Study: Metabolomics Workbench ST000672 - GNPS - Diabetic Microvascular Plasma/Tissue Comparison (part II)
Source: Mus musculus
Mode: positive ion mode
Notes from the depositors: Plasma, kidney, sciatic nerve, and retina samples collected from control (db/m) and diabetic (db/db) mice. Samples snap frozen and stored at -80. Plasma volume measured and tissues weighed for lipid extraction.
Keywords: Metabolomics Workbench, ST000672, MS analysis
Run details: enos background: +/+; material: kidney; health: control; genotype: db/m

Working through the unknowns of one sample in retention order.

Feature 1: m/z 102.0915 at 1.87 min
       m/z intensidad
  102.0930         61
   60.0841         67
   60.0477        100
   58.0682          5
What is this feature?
Best ion formula, uncertain: C5H12NO+.

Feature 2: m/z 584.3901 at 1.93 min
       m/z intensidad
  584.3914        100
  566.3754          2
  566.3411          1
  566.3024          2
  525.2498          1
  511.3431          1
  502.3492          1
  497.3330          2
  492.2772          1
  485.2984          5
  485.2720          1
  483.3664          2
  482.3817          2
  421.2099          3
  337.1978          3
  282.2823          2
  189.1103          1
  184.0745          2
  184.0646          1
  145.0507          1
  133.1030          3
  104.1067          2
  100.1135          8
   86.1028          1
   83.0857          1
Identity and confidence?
Fragments with one fitting formula: 104.1067 C5H14NO+, 100.1135 C6H14N+, 83.0857 C6H11+. No confident formula. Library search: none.

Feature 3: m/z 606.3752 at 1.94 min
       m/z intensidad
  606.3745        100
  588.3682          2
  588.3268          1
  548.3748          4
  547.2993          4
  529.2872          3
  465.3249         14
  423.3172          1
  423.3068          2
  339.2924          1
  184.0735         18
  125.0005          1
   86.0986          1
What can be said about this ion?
Neutral losses: H2O to 588.3682. Tentative formulas, best first: C28H58NNaO9P+ (89% of fragment height). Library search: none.
